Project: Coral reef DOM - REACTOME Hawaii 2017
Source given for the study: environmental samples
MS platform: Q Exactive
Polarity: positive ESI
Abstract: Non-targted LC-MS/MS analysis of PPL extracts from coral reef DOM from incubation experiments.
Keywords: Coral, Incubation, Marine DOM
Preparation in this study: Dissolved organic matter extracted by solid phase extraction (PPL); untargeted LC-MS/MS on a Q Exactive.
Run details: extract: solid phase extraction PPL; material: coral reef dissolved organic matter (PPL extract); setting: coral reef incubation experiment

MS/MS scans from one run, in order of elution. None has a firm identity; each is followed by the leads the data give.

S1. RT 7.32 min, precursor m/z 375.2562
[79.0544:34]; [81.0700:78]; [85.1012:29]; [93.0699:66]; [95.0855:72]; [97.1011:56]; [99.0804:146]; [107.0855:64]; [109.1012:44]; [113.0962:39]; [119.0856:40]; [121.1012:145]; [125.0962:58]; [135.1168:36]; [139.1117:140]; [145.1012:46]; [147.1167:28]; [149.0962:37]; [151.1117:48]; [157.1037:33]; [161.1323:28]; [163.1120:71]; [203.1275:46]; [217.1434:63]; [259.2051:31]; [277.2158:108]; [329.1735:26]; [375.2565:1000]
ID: Fragments with one fitting formula: 163.1120 C11H15O+, 161.1323 C12H17+, 151.1117 C10H15O+, 149.0962 C10H13O+, 147.1167 C11H15+, 145.1012 C11H13+, 139.1117 C9H15O+, 135.1168 C10H15+, 125.0962 C8H13O+, 121.1012 C9H13+, 119.0856 C9H11+, 113.0962 C7H13O+, 109.1012 C8H13+, 107.0855 C8H11+, 99.0804 C6H11O+, 97.1011 C7H13+, 95.0855 C7H11+, 93.0699 C7H9+, 85.1012 C6H13+, 81.0700 C6H9+, 79.0544 C6H7+. No confident formula. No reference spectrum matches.

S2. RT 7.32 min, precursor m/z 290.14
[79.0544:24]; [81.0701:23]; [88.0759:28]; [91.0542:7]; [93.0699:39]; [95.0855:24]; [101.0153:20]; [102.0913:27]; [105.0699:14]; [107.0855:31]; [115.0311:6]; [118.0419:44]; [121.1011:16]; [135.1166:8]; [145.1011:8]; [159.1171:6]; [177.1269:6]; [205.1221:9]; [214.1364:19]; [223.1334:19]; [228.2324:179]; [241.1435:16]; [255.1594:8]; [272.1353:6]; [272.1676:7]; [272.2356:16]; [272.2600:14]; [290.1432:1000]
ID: Fragments with one fitting formula: 121.1011 C9H13+, 107.0855 C8H11+, 105.0699 C8H9+, 102.0913 C5H12NO+, 95.0855 C7H11+, 93.0699 C7H9+, 88.0759 C4H10NO+, 81.0701 C6H9+, 79.0544 C6H7+. No confident formula. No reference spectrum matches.

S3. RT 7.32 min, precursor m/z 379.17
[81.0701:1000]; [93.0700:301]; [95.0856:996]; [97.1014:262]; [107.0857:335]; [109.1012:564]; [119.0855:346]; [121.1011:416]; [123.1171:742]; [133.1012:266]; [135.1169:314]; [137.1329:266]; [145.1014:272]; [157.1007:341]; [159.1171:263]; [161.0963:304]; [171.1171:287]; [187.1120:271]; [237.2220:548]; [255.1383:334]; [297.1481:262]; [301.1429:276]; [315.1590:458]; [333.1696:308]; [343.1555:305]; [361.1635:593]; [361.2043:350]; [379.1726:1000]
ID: Fragments with one fitting formula: 171.1171 C13H15+, 159.1171 C12H15+, 157.1007 C12H13+, 145.1014 C11H13+, 137.1329 C10H17+, 135.1169 C10H15+, 133.1012 C10H13+, 123.1171 C9H15+, 121.1011 C9H13+, 119.0855 C9H11+, 109.1012 C8H13+, 107.0857 C8H11+, 97.1014 C7H13+, 95.0856 C7H11+, 93.0700 C7H9+, 81.0701 C6H9+. No confident formula. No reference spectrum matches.

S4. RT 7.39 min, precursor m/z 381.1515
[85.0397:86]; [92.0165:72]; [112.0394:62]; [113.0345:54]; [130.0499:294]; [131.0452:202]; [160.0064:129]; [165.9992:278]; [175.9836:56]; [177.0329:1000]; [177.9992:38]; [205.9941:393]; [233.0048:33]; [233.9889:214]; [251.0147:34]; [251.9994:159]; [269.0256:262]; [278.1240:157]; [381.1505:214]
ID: Fragments with one fitting formula: 130.0499 C5H8NO3+, 113.0345 C4H5N2O2+, 112.0394 C5H6NO2+, 85.0397 C3H5N2O+. No confident formula. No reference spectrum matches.

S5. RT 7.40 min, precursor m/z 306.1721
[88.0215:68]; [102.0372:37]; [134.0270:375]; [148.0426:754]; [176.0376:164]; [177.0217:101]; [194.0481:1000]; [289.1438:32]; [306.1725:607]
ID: No confident formula. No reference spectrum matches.

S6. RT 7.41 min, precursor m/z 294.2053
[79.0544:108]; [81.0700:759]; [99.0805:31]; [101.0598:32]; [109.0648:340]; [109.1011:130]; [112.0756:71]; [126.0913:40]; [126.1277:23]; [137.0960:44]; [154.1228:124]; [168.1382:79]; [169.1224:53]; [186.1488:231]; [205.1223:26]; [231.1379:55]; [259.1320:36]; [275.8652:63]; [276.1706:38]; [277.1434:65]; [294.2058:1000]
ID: Fragments with one fitting formula: 169.1224 C10H17O2+, 168.1382 C10H18NO+, 154.1228 C9H16NO+, 137.0960 C9H13O+, 126.0913 C7H12NO+, 112.0756 C6H10NO+, 109.1011 C8H13+, 109.0648 C7H9O+, 81.0700 C6H9+, 79.0544 C6H7+. No confident formula. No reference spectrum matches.

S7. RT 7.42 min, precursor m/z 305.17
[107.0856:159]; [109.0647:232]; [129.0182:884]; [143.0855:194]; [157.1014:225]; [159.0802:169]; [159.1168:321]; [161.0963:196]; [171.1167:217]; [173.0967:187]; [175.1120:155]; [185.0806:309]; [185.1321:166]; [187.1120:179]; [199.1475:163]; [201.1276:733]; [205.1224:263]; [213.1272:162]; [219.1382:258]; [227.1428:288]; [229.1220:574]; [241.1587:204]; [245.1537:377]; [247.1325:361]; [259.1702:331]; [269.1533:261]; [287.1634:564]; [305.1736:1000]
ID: Fragments with one fitting formula: 171.1167 C13H15+, 159.1168 C12H15+, 157.1014 C12H13+, 143.0855 C11H11+, 129.0182 C5H5O4+, 109.0647 C7H9O+, 107.0856 C8H11+. No confident formula. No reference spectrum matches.

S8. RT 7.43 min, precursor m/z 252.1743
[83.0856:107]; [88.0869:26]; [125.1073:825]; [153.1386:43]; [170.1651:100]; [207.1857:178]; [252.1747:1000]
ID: No confident formula. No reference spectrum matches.

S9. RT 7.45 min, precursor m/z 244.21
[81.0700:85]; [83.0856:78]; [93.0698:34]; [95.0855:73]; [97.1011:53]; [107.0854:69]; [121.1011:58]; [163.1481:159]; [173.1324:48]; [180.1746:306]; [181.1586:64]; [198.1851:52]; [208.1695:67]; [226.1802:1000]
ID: Fragments with one fitting formula: 97.1011 C7H13+, 83.0856 C6H11+. No confident formula. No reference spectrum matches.

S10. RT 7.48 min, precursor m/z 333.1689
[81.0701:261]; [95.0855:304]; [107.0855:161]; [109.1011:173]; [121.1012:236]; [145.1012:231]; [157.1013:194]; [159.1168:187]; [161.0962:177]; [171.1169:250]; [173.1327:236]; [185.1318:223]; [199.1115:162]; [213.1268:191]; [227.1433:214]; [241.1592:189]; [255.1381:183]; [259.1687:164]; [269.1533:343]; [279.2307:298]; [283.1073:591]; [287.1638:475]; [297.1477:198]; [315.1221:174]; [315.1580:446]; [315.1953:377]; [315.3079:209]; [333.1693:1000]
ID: Fragments with one fitting formula: 173.1327 C13H17+, 171.1169 C13H15+, 159.1168 C12H15+, 157.1013 C12H13+, 145.1012 C11H13+, 121.1012 C9H13+, 109.1011 C8H13+, 107.0855 C8H11+, 95.0855 C7H11+, 81.0701 C6H9+. No confident formula. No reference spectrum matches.

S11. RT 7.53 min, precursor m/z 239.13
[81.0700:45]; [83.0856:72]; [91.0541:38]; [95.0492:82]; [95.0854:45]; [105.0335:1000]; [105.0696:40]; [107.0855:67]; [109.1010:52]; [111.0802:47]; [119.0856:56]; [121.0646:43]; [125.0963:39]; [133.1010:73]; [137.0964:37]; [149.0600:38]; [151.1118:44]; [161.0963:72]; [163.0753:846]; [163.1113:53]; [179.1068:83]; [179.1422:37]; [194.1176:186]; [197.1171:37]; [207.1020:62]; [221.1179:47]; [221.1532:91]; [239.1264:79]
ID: Fragments with one fitting formula: 133.1010 C10H13+, 119.0856 C9H11+, 109.1010 C8H13+, 107.0855 C8H11+, 83.0856 C6H11+. No confident formula. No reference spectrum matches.

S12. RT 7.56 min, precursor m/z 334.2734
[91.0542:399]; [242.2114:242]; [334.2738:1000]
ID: Fragments with one fitting formula: 91.0542 C7H7+. Possible markers: 91.0542 (benzyl or tropylium). No confident formula. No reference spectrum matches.

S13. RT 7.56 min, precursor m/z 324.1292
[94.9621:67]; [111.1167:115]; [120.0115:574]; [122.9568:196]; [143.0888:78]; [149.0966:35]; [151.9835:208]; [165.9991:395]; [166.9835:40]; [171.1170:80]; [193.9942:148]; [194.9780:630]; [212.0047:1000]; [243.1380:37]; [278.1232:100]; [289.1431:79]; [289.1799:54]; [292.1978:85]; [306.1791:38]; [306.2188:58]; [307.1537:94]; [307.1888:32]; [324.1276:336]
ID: Fragments with one fitting formula: 111.1167 C8H15+. No confident formula. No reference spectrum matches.

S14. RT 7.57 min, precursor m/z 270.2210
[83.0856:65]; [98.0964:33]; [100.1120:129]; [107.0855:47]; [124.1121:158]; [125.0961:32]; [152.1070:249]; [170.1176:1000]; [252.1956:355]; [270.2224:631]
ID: Fragments with one fitting formula: 124.1121 C8H14N+, 100.1120 C6H14N+, 83.0856 C6H11+. No confident formula. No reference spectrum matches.

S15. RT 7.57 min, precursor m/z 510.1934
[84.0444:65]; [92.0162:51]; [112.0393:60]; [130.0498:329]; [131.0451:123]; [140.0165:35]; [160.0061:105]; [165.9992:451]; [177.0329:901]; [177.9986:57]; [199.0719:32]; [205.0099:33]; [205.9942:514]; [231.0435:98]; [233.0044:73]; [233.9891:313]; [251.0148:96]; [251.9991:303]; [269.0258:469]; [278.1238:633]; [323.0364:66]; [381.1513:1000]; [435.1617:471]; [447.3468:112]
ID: Fragments with one fitting formula: 130.0498 C5H8NO3+, 112.0393 C5H6NO2+, 84.0444 C4H6NO+. No confident formula. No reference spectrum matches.
